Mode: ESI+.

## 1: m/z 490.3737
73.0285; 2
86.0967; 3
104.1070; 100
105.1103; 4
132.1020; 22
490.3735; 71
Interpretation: [M+H]+ of C26H51NO7; probably LDGCC 16:0, CCCCCCCCCCCCCCCC(=O)OCC(O)COC(OCC[N+](C)(C)C)C(=O)[O-] or a near isomer. Retention time: 14.0 min.
Chance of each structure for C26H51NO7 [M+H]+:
- LDGCC 16:0, CCCCCCCCCCCCCCCC(=O)OCC(O)COC(OCC[N+](C)(C)C)C(=O)[O-] (0.84)
- other (0.16)

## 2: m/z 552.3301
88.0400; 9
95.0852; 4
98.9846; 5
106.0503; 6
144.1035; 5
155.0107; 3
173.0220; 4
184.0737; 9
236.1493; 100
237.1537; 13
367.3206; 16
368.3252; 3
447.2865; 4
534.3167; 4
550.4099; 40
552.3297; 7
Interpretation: Main product ions: 367.3206 C23H43O3+, 236.1493 C10H22NO5+. Tentatively the lipid LPS 20:1 (C26H50NO9P, [M+H]+). Retention time: 14.0 min.

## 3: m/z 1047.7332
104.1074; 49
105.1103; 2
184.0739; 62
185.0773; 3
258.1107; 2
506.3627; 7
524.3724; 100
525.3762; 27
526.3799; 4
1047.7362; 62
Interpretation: Ion formula C52H109N2O14P2+; adduct and structure open. Retention time: 14.2 min.

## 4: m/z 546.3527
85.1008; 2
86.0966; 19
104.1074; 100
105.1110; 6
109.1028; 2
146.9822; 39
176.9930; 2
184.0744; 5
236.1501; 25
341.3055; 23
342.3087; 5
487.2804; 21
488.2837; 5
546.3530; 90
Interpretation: Losses from the precursor: C3H9N to 487.2804. Main product ions: 487.2804 C23H45NaO7P+, 341.3055 C21H41O3+, 146.9822 C2H5NaO4P+, 104.1074 C5H14NO+. Ion C26H54NNaO7P+, likely [M+Na]+ of C26H54NO7P; structure open. Likely class: Glycerophospholipids. Retention time: 14.2 min.

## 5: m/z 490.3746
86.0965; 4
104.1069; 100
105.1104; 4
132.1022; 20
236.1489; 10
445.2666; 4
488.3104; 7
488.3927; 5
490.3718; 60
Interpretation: Fragment formulas: 236.1489 C10H22NO5+, 132.1022 C6H14NO2+, 104.1069 C5H14NO+. [M+H]+ of C26H51NO7; probably LDGCC 16:0, CCCCCCCCCCCCCCCC(=O)OCC(O)COC(OCC[N+](C)(C)C)C(=O)[O-] or a near isomer. Retention time: 14.4 min.
Chance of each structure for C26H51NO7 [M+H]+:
- LDGCC 16:0, CCCCCCCCCCCCCCCC(=O)OCC(O)COC(OCC[N+](C)(C)C)C(=O)[O-] (0.82)
- other (0.18)

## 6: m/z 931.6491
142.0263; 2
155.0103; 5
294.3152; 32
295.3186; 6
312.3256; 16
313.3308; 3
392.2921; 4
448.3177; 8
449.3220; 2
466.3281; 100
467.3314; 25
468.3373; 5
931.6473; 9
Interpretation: Fragment formulas: 466.3281 C23H49NO6P+, 294.3152 C20H40N+. Ion formula probably C46H97N2O12P2+. Retention time: 14.5 min.

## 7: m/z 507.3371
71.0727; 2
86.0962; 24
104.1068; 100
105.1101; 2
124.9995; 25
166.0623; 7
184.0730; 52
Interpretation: Low-mass fragments fit 104.1068 C5H14NO+, 86.0962 C5H12N+. Commonly read as 104.1068 (choline), though other structures fit. No confident formula. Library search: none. Retention time: 14.6 min.

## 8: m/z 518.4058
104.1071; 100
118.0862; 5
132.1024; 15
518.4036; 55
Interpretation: [M+H]+ of C28H55NO7; a weak lead is LDGCC 18:0, CCCCCCCCCCCCCCCCCC(=O)OCC(O)COC(OCC[N+](C)(C)C)C(=O)[O-] or something close to it. A better scan would help confirm this. Retention time: 15.2 min.
Chance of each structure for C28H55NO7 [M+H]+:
- LDGCC 18:0, CCCCCCCCCCCCCCCCCC(=O)OCC(O)COC(OCC[N+](C)(C)C)C(=O)[O-] (0.56)
- other (0.44)

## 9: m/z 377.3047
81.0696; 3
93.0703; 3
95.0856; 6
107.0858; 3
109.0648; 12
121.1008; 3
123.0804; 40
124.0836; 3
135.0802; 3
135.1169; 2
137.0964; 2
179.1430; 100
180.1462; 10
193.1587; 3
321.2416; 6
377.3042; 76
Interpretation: Fragment formulas: 321.2416 C20H33O3+, 179.1430 C12H19O+, 123.0804 C8H11O+, 109.0648 C7H9O+, 95.0856 C7H11+. Ion C24H41O3+, likely [M+H]+ of C24H40O3; structure open. Retention time: 15.4 min.
Chance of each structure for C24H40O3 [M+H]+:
- CCCCCc1oc(C=CCCCCCCCCCCC(=O)O)c(C)c1C (in silico) (0.14)
- other (0.86)

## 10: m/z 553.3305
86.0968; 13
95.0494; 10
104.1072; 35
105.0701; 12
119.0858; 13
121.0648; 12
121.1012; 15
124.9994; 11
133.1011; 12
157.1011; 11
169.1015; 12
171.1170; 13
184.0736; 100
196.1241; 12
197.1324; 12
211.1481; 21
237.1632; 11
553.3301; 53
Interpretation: Low-mass fragments fit 171.1170 C13H15+, 121.1012 C9H13+, 119.0858 C9H11+, 104.1072 C5H14NO+, 86.0968 C5H12N+. Commonly read as 104.1072 (choline), though other structures fit. No confident formula. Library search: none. Retention time: 15.5 min.

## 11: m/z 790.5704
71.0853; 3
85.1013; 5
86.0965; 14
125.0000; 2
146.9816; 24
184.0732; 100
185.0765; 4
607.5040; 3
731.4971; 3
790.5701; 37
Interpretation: Assigned ions: 146.9816 C2H5NaO4P+, 86.0965 C5H12N+, 85.1013 C6H13+. Ion formula probably C44H82NNaO7P+. Likely class: Glycerophospholipids. Retention time: 15.8 min.

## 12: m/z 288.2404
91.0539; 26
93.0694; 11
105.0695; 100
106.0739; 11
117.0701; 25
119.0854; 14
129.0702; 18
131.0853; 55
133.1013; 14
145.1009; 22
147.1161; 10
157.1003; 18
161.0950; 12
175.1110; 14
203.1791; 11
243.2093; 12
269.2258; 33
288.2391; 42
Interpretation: Low-mass fragments fit 93.0694 C7H9+. No confident formula. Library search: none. Retention time: 15.8 min.

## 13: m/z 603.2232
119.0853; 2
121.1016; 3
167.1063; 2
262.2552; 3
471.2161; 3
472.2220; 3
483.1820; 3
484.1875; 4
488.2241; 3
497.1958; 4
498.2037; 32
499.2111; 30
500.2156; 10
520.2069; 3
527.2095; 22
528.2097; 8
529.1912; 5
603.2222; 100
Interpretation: Ion formula probably C35H31N4O6+. Retention time: 15.9 min.

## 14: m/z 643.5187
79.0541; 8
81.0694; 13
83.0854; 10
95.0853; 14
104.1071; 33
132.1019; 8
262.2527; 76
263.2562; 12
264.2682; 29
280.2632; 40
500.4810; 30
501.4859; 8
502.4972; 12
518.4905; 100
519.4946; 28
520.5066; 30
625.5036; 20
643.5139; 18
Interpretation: Peaks explained: 280.2632 C18H34NO+, 262.2527 C18H32N+, 104.1071 C5H14NO+. Ion formula probably C36H72N2O5P+. Retention time: 15.9 min.

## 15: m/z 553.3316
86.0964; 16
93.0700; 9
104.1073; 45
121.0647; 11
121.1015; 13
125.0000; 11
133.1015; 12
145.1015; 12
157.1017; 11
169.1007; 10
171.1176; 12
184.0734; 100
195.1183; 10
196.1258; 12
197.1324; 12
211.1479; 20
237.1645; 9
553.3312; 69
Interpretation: Low-mass fragments fit 171.1176 C13H15+, 133.1015 C10H13+, 121.1015 C9H13+, 104.1073 C5H14NO+, 86.0964 C5H12N+. Commonly read as 104.1073 (choline), though other structures fit. No confident formula. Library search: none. Retention time: 16.1 min.

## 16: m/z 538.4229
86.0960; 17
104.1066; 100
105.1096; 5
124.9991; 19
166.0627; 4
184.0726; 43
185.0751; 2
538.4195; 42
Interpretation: Assigned ions: 124.9991 C2H6O4P+, 104.1066 C5H14NO+. Ion C28H61NO6P+, likely [M+H]+ of C28H60NO6P; structure open. Likely class: Glycerophospholipids. Retention time: 16.2 min.

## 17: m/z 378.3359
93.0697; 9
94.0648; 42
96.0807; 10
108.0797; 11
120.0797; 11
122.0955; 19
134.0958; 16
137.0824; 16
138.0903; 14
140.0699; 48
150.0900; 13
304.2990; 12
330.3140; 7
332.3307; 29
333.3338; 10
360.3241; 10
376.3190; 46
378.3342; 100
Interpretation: Losses from the precursor: CH2O2 to 332.3307. Low-mass fragments fit 137.0824 C6H9N4+, 134.0958 C9H12N+, 96.0807 C6H10N+, 94.0648 C6H8N+, 93.0697 C7H9+. No confident formula. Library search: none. Retention time: 16.3 min.

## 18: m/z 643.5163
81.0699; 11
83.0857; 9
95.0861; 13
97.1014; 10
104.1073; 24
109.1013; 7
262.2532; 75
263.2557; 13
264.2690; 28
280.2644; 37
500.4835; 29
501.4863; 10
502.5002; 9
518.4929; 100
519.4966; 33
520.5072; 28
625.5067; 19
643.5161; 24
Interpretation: Losses from the precursor: H2O to 625.5067. Fragments: 518.4929 C34H64NO2+, 262.2532 C18H32N+. [M+H]+ of C36H71N2O5P; a weak lead is CCCCCCCCCC=CCCC=CC(O)C(COP(=O)(O)CCN)NC(=O)CCCCCCCCCCCCCCC or something close to it. Retention time: 16.5 min.
Chance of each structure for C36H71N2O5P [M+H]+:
- CCCCCCCCCC=CCCC=CC(O)C(COP(=O)(O)CCN)NC(=O)CCCCCCCCCCCCCCC (0.65)
- other (0.35)

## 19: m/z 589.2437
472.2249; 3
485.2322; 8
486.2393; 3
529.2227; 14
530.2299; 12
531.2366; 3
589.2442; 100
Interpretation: Losses from the precursor: C2H4O2 to 529.2227. Candidate ion formulas, none certain: C34H37O9+ (100% of fragment height). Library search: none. Retention time: 16.7 min.

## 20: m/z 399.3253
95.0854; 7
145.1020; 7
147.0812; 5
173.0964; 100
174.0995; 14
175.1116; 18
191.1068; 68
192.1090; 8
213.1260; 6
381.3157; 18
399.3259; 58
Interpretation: Losses from the precursor: H2O to 381.3157. Peaks explained: 191.1068 C12H15O2+, 173.0964 C12H13O+. Ion C27H43O2+, likely [M+H]+ of C27H42O2; structure open. Likely class: Steroids and steroid derivatives. Retention time: 16.7 min.
Chance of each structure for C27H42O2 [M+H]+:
- CC(C)CCCC(C)C1CCC2C3=C(CCC21C)C1(C)CCC(O)CC1=CC3=O (0.44)
- CC1=C(C=CC2=CCCC3(C)C2CCC3C(C)CCCC(C)C)CC(O)CC1=O (0.06)
- other (0.50)

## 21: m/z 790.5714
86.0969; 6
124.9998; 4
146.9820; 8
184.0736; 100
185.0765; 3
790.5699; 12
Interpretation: Assigned ions: 146.9820 C2H5NaO4P+, 86.0969 C5H12N+. Ion formula probably C44H82NNaO7P+. Likely class: Glycerophospholipids. Retention time: 16.7 min.

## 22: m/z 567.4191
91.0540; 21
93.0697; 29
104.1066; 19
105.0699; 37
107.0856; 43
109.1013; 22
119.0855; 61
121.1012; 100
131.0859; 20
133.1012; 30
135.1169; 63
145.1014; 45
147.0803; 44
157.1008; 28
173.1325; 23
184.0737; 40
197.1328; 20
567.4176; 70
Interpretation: Low-mass fragments fit 145.1014 C11H13+, 135.1169 C10H15+, 121.1012 C9H13+, 119.0855 C9H11+, 107.0856 C8H11+. Candidate ion formulas, none certain: C32H59N2O4S+ (100% of fragment height). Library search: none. Retention time: 16.8 min.

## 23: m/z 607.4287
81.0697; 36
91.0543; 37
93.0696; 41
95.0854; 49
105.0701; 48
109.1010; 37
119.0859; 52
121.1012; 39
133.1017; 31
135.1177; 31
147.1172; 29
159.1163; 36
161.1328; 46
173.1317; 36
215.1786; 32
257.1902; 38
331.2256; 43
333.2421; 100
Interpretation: Low-mass fragments fit 161.1328 C12H17+, 119.0859 C9H11+, 105.0701 C8H9+, 95.0854 C7H11+, 93.0696 C7H9+. No confident formula. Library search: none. Retention time: 16.8 min.

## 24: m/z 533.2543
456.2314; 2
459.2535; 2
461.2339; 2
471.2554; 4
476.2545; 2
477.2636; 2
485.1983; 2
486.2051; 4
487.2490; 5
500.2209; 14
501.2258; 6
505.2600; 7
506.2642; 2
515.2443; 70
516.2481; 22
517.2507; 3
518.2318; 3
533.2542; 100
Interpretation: Losses from the precursor: H2O to 515.2443, CO to 505.2600. Fragment formulas: 515.2443 C33H31N4O2+, 505.2600 C32H33N4O2+, 487.2490 C32H31N4O+, 471.2554 C32H31N4+. Ion C33H33N4O3+, likely [M+H]+ of C33H32N4O3; structure open. Likely class: Tetrapyrroles and derivatives. Retention time: 16.9 min.

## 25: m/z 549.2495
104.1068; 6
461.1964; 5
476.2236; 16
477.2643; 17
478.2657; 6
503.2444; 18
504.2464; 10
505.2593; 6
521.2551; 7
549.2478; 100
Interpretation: Losses from the precursor: CO to 521.2551, CO2 to 505.2593, CH2O2 to 503.2444. Assigned ions: 503.2444 C32H31N4O2+, 477.2643 C31H33N4O+. Ion formula probably C33H33N4O4+. Retention time: 17.0 min.
Chance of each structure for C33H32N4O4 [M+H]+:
- C=Cc1c(C)c2cc3nc4c5c6[nH]c(cc7nc(cc1[nH]2)C(C)=C7CC)c(C)c6C(=O)OC5(O)C(=O)CCC4C3C (0.09)
- C=CC1=C(C)c2cc3[nH]c(c4c5[nH]c(cc6nc(cc1n2)C(C)=C6CC)c(C)c5C(=O)OC4=O)C(CCC=O)C3C (in silico) (0.05)
- other (0.86)

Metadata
Organism or sample type: Orbicella faveolata
Mass spectrometer: impact II
Preparation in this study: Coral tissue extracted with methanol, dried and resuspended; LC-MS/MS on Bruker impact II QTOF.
Sample: material: coral tissue extract; setting: ECA; health: healthy (SCTLD absent); time: Winter
Study: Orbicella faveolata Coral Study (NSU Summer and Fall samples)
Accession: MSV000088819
